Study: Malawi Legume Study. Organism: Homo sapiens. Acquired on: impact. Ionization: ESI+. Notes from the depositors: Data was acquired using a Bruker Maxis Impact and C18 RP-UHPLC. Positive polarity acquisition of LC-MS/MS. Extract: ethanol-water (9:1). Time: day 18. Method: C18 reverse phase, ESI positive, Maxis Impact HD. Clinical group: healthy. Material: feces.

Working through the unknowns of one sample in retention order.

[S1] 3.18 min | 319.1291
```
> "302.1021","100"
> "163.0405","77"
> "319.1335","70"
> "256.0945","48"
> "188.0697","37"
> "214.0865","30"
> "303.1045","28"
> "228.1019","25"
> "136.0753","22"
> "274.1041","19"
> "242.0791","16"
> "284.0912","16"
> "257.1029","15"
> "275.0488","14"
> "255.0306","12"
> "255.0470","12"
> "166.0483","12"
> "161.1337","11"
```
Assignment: Mass differences fit NH3 to 302.1021, H2O + NH3 to 284.0912. By mass alone: 161.1337 C12H17+. Candidate ion formulas, none certain: C14H20N2NaO5+ (77% of fragment height).

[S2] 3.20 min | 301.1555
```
> "180.1022","100" C10H14NO2+
> "163.0390","53" C9H7O3+
> "301.1559","34" precursor
> "255.1129","30" C15H15N2O2+
> "257.0323","20"
> "215.0164","18"
> "122.0594","17" C7H8NO+
> "181.1134","14"
> "227.0838","14"
> "178.0980","13"
> "285.1632","13"
> "256.0946","12"
> "221.0136","12"
> "227.1156","12"
> "98.9755","11"
> "94.0672","10"
> "79.0550","10" C6H7+
> "101.0581","10"
```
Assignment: Likely formula C17H20N2O3 ([M+H]+, ion C17H21N2O3+).

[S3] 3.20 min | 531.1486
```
> "177.0560","100" C10H9O3+
> "163.0370","53"
> "145.0305","15"
> "149.0602","14" C9H9O2+
> "515.1557","14"
> "178.0603","14"
> "417.1330","10" C25H21O6+
> "513.1464","10"
> "164.0406","10"
> "165.0480","9"
> "111.1138","8"
> "355.0520","8"
> "353.8742","7"
> "274.2550","7"
> "402.0626","7"
> "473.0692","7" C22H17O12+
> "90.9749","6"
> "251.2304","6"
```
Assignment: Likely formula C26H26O12 ([M+H]+, ion C26H27O12+).

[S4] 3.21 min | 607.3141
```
> "343.1659","100" C19H23N2O4+
> "607.3139","45" precursor
> "605.2956","26"
> "344.1689","9"
> "482.2331","7" C31H32NO4+
> "465.2241","7" C28H33O6+
> "483.2404","6"
> "464.2145","6" C26H30N3O5+
> "211.1286","5" C7H19N2O5+
> "392.1906","5"
> "466.2380","4" C31H32NO3+
> "541.1100","4"
> "480.9280","4"
> "331.0129","4"
> "472.9792","4"
> "500.7937","4"
> "605.1979","4"
> "363.7888","4"
```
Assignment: Tentative composition C33H43N4O7+.

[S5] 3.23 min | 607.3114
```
> "343.1648","100" C19H23N2O4+
> "607.3113","60" precursor
> "344.1669","34"
> "605.2926","16"
> "465.2181","9" C30H29N2O3+
> "484.1781","9"
> "345.1719","9"
> "466.2368","7"
> "297.1212","6"
> "211.1233","6" C14H15N2+
> "468.1694","6"
> "316.1164","5"
> "464.2303","5"
> "283.1527","5"
> "330.1574","5"
> "438.8751","4"
> "390.4435","4"
> "500.9789","4"
```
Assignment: Tentative composition C33H43N4O7+. This scan alone may not settle the call.

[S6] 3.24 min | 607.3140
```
> "343.1644","100" C19H23N2O4+
> "607.3116","70" precursor
> "344.1696","25"
> "605.2983","16"
> "464.2199","11"
> "466.2349","7"
> "465.2231","6"
> "467.2333","6" C30H31N2O3+
> "316.1130","6"
> "438.2052","6" C24H28N3O5+
> "289.1317","6"
> "590.3067","5"
> "375.1973","5" C25H27O3+
> "605.1908","5"
> "177.0565","5"
> "224.0239","5"
> "516.7762","5"
> "345.1671","4"
```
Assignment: Tentative composition C33H43N4O7+. Likely class: Tetrapyrroles and derivatives.

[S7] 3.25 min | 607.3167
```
> "343.1662","100" C19H23N2O4+
> "607.3179","28" precursor
> "605.2923","21"
> "344.1682","16"
> "466.2345","11"
> "465.2286","10" C28H33O6+
> "464.2158","8" C26H30N3O5+
> "299.1314","8"
> "226.1378","6"
> "166.0816","6" C4H12N3O4+
> "163.0362","6" C4H7N2O5+
> "222.0481","5"
> "517.6838","5"
> "341.0966","5"
> "356.1785","5" C23H22N3O+
> "488.4924","5"
> "260.0459","5"
> "269.1309","5" C21H17+
```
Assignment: Tentative composition C33H43N4O7+. This scan alone may not settle the call.

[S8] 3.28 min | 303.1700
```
> "180.1017","100" C10H14NO2+
> "124.0769","39" C7H10NO+
> "256.0996","21"
> "303.1694","18" precursor
> "228.1031","13" C14H14NO2+
> "241.0984","9" C14H13N2O2+
> "285.1220","9"
> "120.0762","9"
> "283.1049","8"
> "125.0778","7"
> "243.1128","6" C14H15N2O2+
> "119.0675","6"
> "276.1562","6"
> "229.1189","6"
> "136.0807","5"
> "200.0740","5"
> "81.0692","4" C6H9+
> "254.0520","4"
```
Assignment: Tentative composition C17H23N2O3+.

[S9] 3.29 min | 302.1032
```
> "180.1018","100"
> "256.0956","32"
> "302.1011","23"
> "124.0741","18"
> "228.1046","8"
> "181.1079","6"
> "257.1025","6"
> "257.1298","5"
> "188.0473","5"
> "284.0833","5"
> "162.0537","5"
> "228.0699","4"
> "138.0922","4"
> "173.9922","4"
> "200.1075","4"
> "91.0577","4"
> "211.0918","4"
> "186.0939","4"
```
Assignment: Tentative composition C16H16NO5+. This scan alone may not settle the call.

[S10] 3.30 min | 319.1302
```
> "302.1031","100" C16H16NO5+
> "194.0827","80" C10H12NO3+
> "166.0859","65" C9H12NO2+
> "148.0761","61" C9H10NO+
> "256.0966","40" C15H14NO3+
> "301.1547","33"
> "319.1293","33" precursor
> "284.0884","25"
> "291.1680","23"
> "273.1615","21"
> "228.1013","21" C14H14NO2+
> "214.0876","14" C13H12NO2+
> "188.0700","13" C11H10NO2+
> "166.0523","13"
> "167.0903","12"
> "195.0836","11"
> "274.1065","11" C15H16NO4+
> "257.1006","10"
```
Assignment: Tentative composition C16H19N2O5+.

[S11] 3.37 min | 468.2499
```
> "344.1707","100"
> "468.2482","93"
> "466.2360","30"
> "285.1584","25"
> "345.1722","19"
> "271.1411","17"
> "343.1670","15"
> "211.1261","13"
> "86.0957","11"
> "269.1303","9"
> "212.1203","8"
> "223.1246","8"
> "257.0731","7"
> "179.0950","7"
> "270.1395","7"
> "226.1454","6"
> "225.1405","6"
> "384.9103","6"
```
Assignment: By mass alone: 86.0957 C5H12N+. Candidate ion formulas, none certain: C26H34N3O5+ (85% of fragment height).

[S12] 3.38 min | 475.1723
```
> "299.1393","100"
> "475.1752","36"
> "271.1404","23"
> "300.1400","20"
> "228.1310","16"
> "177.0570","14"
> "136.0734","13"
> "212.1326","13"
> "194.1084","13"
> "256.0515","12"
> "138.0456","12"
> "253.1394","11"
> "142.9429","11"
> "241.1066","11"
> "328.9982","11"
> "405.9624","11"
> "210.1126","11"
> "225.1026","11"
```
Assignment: Mass differences fit C6H8O6 to 299.1393.

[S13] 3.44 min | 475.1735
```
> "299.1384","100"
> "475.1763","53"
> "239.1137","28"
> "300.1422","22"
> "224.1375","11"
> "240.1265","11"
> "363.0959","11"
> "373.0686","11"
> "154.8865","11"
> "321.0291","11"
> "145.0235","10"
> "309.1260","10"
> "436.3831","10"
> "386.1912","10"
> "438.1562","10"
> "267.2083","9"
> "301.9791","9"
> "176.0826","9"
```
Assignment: Unknown.

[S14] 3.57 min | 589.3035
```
> "343.1657","100" C19H23N2O4+
> "589.3037","34" precursor
> "344.1701","21"
> "587.2876","9"
> "211.1233","5" C14H15N2+
> "465.2268","4"
> "466.2333","4"
> "464.2196","3"
> "345.1693","3"
> "225.1415","3"
> "164.0704","3"
> "467.2405","2"
> "283.1467","2"
```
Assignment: [M+H]+ of C33H40N4O6; best candidate, uncertain: C=CC1=C(C)C(CC2=NC(=Cc3[nH]c(CC4NC(=O)C(C)=C4CC)c(C)c3CCC(=O)O)C(CCC(=O)O)=C2C)NC1=O. Likely class: Tetrapyrroles and derivatives.
Candidates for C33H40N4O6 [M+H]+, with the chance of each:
  C=CC1=C(C)C(CC2=NC(=Cc3[nH]c(CC4NC(=O)C(C)=C4CC)c(C)c3CCC(=O)O)C(CCC(=O)O)=C2C)NC1=O 0.59
  not listed 0.41

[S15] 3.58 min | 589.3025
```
> "343.1656","100" C19H23N2O4+
> "589.3025","54" precursor
> "344.1686","21"
> "587.2858","6"
> "164.0711","4" C9H10NO2+
> "211.1231","4"
> "466.2340","3"
> "465.2245","3"
> "464.2187","3"
> "467.2420","3"
> "225.1387","2"
```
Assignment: [M+H]+ of C33H40N4O6; best candidate, uncertain: C=CC1=C(C)C(CC2=NC(=Cc3[nH]c(CC4NC(=O)C(C)=C4CC)c(C)c3CCC(=O)O)C(CCC(=O)O)=C2C)NC1=O. Likely class: Tetrapyrroles and derivatives.
Candidates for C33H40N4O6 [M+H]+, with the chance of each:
  C=CC1=C(C)C(CC2=NC(=Cc3[nH]c(CC4NC(=O)C(C)=C4CC)c(C)c3CCC(=O)O)C(CCC(=O)O)=C2C)NC1=O 0.59
  not listed 0.41

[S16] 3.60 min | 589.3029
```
> "343.1659","100" C19H23N2O4+
> "589.3027","54" precursor
> "344.1690","23"
> "587.2874","7"
> "164.0710","4" C9H10NO2+
> "211.1240","4"
> "464.2189","3"
> "466.2337","3"
> "465.2267","3"
> "345.1716","3"
> "467.2400","3"
> "269.1292","2"
```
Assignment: [M+H]+ of C33H40N4O6; best candidate, uncertain: C=CC1=C(C)C(CC2=NC(=Cc3[nH]c(CC4NC(=O)C(C)=C4CC)c(C)c3CCC(=O)O)C(CCC(=O)O)=C2C)NC1=O.
Candidates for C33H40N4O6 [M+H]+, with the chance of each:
  C=CC1=C(C)C(CC2=NC(=Cc3[nH]c(CC4NC(=O)C(C)=C4CC)c(C)c3CCC(=O)O)C(CCC(=O)O)=C2C)NC1=O 0.59
  not listed 0.41

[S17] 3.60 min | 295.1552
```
> "124.0751","100" C7H10NO+
> "125.0836","48"
> "211.1232","42" C14H15N2+
> "285.1591","35"
> "122.0584","27"
> "123.0649","22"
> "271.1418","18"
> "164.0625","15"
> "295.1533","14" precursor
> "136.0784","11"
> "94.0648","11" C6H8N+
> "209.1114","11"
> "120.0801","10" C8H10N+
> "212.1295","10"
> "225.1400","10" C15H17N2+
> "286.1696","10"
> "246.9424","9"
> "239.1490","9"
```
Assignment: Tentative composition C17H19N4O+.

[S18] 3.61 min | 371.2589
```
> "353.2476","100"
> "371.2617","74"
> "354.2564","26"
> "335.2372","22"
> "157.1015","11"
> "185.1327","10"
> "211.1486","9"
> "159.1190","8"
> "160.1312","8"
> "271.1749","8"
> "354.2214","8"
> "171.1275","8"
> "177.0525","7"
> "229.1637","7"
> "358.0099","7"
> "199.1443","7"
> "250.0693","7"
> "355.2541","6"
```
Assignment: Mass differences fit H2O to 353.2476, 2 H2O to 335.2372. Candidate ion formulas, none certain: C24H35O3+ (52% of fragment height). If C24H35O3+: fragment formulas: 353.2476 C24H33O2+, 335.2372 C24H31O+, 211.1486 C16H19+, 185.1327 C14H17+, 157.1015 C12H13+.

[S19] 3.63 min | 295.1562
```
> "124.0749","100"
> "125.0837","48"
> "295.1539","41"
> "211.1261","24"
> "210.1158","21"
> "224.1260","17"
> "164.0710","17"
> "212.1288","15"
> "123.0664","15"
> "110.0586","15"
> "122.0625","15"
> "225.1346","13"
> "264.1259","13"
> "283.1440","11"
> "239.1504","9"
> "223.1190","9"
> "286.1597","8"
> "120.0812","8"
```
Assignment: By mass alone: 120.0812 C8H10N+.

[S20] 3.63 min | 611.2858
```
> "611.2872","100" precursor
> "365.1492","95"
> "343.1646","40"
> "589.3023","34"
> "609.2731","18"
> "321.1642","13"
> "366.1474","13"
> "590.2944","10"
> "313.1471","9"
> "346.3190","9"
> "367.1643","9"
> "314.1496","9"
> "202.0825","8"
> "344.1725","8" C20H23N3NaO+
> "517.7797","8"
> "144.0857","8"
> "490.2380","8" C31H33NNaO3+
> "268.0258","8"
```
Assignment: [M+Na]+ of C33H40N4O6; best candidate, uncertain: C=CC1=C(C)C(CC2=NC(=Cc3[nH]c(CC4NC(=O)C(C)=C4CC)c(C)c3CCC(=O)O)C(CCC(=O)O)=C2C)NC1=O. Likely class: Tetrapyrroles and derivatives. Another ion of the same compound would help confirm this.

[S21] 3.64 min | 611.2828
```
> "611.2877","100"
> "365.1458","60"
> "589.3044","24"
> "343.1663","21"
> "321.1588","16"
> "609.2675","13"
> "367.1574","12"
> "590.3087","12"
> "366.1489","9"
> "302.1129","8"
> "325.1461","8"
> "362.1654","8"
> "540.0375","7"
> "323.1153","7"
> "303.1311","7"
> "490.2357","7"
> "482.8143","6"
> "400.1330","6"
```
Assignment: [M+Na]+ of C33H40N4O6; best candidate, uncertain: C=CC1=C(C)C(CC2=NC(=Cc3[nH]c(CC4NC(=O)C(C)=C4CC)c(C)c3CCC(=O)O)C(CCC(=O)O)=C2C)NC1=O. Likely class: Tetrapyrroles and derivatives. Another ion of the same compound would help confirm this.

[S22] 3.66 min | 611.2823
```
> "365.1489","100"
> "611.2878","94" precursor
> "343.1673","33"
> "366.1511","23"
> "294.2459","13"
> "490.2381","10" C31H33NNaO3+
> "249.1459","10"
> "467.7037","9"
> "399.1230","9"
> "399.0837","8"
> "566.6068","8"
> "609.2624","8"
> "313.1617","8"
> "495.4885","8"
> "225.0728","8" C9H14NaO5+
> "588.6843","8"
> "529.8556","7"
> "608.2905","7"
```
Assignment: [M+Na]+ of C33H40N4O6; best candidate, uncertain: C=CC1=C(C)C(CC2=NC(=Cc3[nH]c(CC4NC(=O)C(C)=C4CC)c(C)c3CCC(=O)O)C(CCC(=O)O)=C2C)NC1=O. Likely class: Tetrapyrroles and derivatives. Another ion of the same compound would help confirm this.

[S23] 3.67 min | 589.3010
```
> "343.1658","100" C19H23N2O4+
> "589.3029","60" precursor
> "344.1687","22"
> "587.2878","8"
> "164.0707","4" C9H10NO2+
> "211.1240","4" C14H15N2+
> "464.2175","4"
> "465.2265","4"
> "466.2343","3"
> "345.1708","3"
> "467.2401","3"
> "269.1290","2"
```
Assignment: [M+H]+ of C33H40N4O6; best candidate, uncertain: C=CC1=C(C)C(CC2=NC(=Cc3[nH]c(CC4NC(=O)C(C)=C4CC)c(C)c3CCC(=O)O)C(CCC(=O)O)=C2C)NC1=O. Likely class: Tetrapyrroles and derivatives.
Candidates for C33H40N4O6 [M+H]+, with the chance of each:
  C=CC1=C(C)C(CC2=NC(=Cc3[nH]c(CC4NC(=O)C(C)=C4CC)c(C)c3CCC(=O)O)C(CCC(=O)O)=C2C)NC1=O 0.59
  not listed 0.41

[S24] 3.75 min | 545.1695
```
> "177.0549","100" C10H9O3+
> "178.0575","13"
> "527.1578","8" C27H27O11+
> "146.0299","6"
> "159.1012","5" C8H15O3+
> "351.1121","5"
> "485.1835","4"
> "341.1097","4" C12H21O11+
> "543.3345","4"
> "430.2998","4"
> "460.1764","4"
> "429.9558","4"
> "496.0052","4"
> "524.3165","4"
> "145.0288","4"
> "486.1679","4"
> "117.0340","4"
> "179.0605","3"
```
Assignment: Tentative composition C27H29O12+.
Candidates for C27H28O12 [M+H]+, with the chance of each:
  4,5-Diferuloylquinic acid, COc1cc(C=CC(=O)OC2CC(O)(C(=O)O)CC(O)C2OC(=O)C=Cc2ccc(O)c(OC)c2)ccc1O 0.14
  not listed 0.86

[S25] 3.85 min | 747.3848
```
> "355.2653","100" C24H35O2+
> "373.2726","54" C24H37O3+
> "356.2680","22"
> "391.2766","17"
> "374.2800","17"
> "373.2145","11" C26H29O2+
> "536.1129","10"
> "173.1311","10"
> "249.0327","10"
> "261.1733","10"
> "407.1627","9" C28H23O3+
> "310.9262","9"
> "654.9709","9"
> "511.2114","9"
> "273.1859","8" C18H25O2+
> "241.1954","8" C18H25+
> "567.3048","8" C26H47O13+
> "393.6536","8"
```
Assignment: Composition C36H59O16+; not identified further. This scan alone may not settle the call.
